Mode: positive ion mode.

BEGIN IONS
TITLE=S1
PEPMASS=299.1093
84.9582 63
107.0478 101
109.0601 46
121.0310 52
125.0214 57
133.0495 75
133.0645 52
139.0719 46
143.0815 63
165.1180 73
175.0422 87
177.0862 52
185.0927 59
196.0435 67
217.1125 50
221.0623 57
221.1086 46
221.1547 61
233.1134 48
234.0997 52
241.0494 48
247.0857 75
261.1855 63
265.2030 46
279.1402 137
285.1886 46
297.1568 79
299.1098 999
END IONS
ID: Best ion formula, uncertain: C12H20NaO7+. A better scan would help confirm this. RT = 3.6 min

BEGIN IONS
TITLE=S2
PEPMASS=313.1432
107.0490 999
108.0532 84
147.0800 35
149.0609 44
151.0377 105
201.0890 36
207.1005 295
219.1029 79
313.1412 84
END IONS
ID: Ion C19H21O4+, likely [M+H]+ of C19H20O4; structure open. A better scan would help confirm this. Confidence 0.90. RT = 3.4 min.
Possible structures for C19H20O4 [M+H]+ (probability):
33% O=C1CCc2ccc(O)c(c2)-c2cc(ccc2O)CCC(O)C1
67% other

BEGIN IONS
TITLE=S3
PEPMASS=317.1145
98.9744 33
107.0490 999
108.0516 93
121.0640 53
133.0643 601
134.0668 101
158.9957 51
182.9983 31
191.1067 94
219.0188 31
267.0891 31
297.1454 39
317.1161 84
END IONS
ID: Best ion formula, uncertain: C19H18NaO3+. This ion alone may not settle the call. Confidence 0.79. RT = 3.5 min

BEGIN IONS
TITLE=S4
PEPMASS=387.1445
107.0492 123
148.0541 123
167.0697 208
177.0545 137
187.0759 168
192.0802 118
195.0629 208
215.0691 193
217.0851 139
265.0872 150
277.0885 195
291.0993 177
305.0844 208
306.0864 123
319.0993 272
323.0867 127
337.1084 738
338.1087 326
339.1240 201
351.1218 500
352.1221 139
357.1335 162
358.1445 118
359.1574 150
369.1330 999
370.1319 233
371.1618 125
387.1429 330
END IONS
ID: Best ion formula, uncertain: C21H23O7+. A better scan would help confirm this. RT = 3.5 min

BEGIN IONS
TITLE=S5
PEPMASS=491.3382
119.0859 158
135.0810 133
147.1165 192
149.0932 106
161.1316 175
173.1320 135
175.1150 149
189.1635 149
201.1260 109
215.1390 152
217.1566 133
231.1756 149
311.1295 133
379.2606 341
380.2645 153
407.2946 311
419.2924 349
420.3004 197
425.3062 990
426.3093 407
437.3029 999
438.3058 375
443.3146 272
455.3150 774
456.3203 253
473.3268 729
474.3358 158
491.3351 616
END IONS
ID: Best ion formula, uncertain: C29H47O6+. A better scan would help confirm this. Confidence 0.85. RT = 3.4 min

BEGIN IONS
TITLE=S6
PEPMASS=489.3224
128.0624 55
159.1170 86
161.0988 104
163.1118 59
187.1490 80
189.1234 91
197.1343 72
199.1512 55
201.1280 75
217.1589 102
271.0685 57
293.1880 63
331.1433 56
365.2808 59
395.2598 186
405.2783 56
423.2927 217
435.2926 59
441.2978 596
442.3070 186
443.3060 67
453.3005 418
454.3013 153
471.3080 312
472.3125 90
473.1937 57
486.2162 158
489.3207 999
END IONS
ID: Fragment formulas: 453.3005 C29H41O4+, 441.2978 C28H41O4+. Best ion formula, uncertain: C29H45O6+. Confidence 0.57. RT = 3.6 min

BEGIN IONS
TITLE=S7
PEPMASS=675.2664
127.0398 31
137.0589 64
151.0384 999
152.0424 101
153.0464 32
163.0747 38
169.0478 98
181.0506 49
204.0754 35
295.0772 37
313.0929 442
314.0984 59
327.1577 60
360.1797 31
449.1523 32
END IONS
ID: Best ion formula, uncertain: C34H43O14+. A better scan would help confirm this. Confidence 0.85. RT = 3.4 min.
Possible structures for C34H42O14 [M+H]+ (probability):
15% COc1cc(CC(CO)C(CO)Cc2ccc(OC3OC(COC(=O)c4ccc(O)c(OC)c4)C(O)C(O)C3O)c(OC)c2)ccc1O
85% other

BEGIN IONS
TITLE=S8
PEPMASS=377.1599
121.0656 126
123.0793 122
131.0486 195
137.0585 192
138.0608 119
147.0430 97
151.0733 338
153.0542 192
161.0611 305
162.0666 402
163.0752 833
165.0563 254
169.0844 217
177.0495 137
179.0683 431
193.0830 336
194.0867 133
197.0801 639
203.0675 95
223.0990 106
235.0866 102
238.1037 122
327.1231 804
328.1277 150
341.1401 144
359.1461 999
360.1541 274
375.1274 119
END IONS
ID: Ion formula C20H25O7+; adduct and structure open. A better scan would help confirm this. RT = 3.3 min

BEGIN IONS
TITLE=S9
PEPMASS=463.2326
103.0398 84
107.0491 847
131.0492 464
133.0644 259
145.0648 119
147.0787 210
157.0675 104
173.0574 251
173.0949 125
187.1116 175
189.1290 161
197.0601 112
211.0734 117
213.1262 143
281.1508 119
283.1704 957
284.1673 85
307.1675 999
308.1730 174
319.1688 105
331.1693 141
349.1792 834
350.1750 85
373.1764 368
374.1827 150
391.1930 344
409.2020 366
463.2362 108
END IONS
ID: Ion formula C25H35O8+; adduct and structure open. A better scan would help confirm this. RT = 3.5 min

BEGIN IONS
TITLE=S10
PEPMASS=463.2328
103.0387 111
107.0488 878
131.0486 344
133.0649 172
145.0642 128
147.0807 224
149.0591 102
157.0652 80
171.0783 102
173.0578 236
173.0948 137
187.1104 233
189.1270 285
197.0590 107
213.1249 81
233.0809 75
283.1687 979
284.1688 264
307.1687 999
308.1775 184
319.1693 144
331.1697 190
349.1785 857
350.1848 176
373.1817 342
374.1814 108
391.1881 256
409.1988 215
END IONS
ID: Main product ions: 349.1785 C23H25O3+, 283.1687 C19H23O2+, 107.0488 C7H7O+. Ion C25H35O8+, likely [M+H]+ of C25H34O8; structure open. Confidence 0.99. RT = 3.5 min.
Possible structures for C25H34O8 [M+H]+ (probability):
10% OCC1OC(OC(CCCCc2ccc(O)cc2)CCc2ccc(O)cc2)C(O)C(O)C1O
90% other

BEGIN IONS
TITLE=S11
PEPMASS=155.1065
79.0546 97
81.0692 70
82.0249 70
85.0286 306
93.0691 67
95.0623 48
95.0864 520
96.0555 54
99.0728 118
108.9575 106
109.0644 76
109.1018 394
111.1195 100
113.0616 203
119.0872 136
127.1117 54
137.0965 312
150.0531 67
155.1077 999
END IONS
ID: Ion C9H15O2+, likely [M+H]+ of C9H14O2; structure open. A better scan would help confirm this. Confidence 0.86. RT = 3.4 min.
Possible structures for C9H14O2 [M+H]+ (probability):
13% 5-pent-1-enyloxolan-2-one, CCCC=CC1CCC(=O)O1
4% 5-(3-methylbut-1-enyl)oxolan-2-one, CC(C)C=CC1CCC(=O)O1
83% other

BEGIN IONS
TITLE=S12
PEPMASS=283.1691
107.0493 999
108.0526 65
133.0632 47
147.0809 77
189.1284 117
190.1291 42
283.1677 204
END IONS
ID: Ion C19H23O2+, likely [M+H]+ of C19H22O2; structure open. A better scan would help confirm this. Confidence 0.73. RT = 3.5 min

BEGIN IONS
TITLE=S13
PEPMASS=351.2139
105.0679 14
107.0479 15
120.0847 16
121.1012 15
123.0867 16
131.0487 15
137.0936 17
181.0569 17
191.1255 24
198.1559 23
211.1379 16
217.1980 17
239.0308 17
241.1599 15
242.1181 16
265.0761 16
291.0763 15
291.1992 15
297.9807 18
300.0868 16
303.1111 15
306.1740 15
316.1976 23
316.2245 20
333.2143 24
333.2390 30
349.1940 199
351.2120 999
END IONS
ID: Best ion formula, uncertain: C18H32NaO5+. A better scan would help confirm this. RT = 3.6 min

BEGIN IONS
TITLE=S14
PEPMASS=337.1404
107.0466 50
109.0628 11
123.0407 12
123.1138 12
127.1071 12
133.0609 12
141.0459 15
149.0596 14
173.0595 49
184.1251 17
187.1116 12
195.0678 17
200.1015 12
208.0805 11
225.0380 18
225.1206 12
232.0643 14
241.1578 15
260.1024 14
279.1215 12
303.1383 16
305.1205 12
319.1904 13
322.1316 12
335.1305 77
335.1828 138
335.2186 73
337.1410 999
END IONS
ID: Best ion formula, uncertain: C19H22NaO4+. This ion alone may not settle the call. RT = 3.5 min

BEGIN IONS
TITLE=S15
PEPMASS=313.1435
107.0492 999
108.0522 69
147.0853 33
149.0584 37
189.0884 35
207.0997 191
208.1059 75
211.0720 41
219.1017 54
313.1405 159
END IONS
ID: Ion C19H21O4+, likely [M+H]+ of C19H20O4; structure open. A better scan would help confirm this. Confidence 0.90. RT = 3.3 min.
Possible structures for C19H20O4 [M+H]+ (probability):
33% O=C1CCc2ccc(O)c(c2)-c2cc(ccc2O)CCC(O)C1
67% other

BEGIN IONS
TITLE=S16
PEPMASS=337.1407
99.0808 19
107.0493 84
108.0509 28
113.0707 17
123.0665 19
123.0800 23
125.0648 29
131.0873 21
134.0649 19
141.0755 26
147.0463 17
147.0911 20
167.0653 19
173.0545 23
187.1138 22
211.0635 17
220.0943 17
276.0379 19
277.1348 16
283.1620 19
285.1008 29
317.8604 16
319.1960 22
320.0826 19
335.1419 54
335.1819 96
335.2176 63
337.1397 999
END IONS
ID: Ion formula C19H22NaO4+; adduct and structure open. This ion alone may not settle the call. RT = 3.5 min

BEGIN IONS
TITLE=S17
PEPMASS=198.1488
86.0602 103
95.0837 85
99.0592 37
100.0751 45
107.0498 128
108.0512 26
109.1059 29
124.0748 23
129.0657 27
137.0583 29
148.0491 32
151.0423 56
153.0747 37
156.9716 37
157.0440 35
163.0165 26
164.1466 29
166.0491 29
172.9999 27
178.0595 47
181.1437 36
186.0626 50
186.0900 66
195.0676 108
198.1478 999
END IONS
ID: Main product ions: 107.0498 C7H7O+, 100.0751 C5H10NO+, 86.0602 C4H8NO+. Ion formula C11H20NO2+; adduct and structure open. RT = 3.5 min

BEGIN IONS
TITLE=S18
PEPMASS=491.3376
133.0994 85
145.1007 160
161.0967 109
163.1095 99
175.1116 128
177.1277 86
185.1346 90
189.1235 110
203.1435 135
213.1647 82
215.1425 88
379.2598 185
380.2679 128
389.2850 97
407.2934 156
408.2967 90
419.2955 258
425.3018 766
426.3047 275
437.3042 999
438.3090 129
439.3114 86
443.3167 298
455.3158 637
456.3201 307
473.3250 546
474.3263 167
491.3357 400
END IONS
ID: Peaks explained: 473.3250 C29H45O5+, 455.3158 C29H43O4+, 443.3167 C28H43O4+, 437.3042 C29H41O3+, 419.2955 C29H39O2+, 145.1007 C11H13+. Best ion formula, uncertain: C29H47O6+. Confidence 0.67. RT = 3.4 min

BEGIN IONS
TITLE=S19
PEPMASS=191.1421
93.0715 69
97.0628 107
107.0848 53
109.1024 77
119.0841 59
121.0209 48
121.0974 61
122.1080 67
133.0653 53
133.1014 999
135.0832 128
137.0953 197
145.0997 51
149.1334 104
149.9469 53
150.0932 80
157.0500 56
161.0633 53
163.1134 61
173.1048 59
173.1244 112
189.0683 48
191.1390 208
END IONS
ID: Ion formula C13H19O+; adduct and structure open. A better scan would help confirm this. Confidence 0.95. RT = 3.4 min
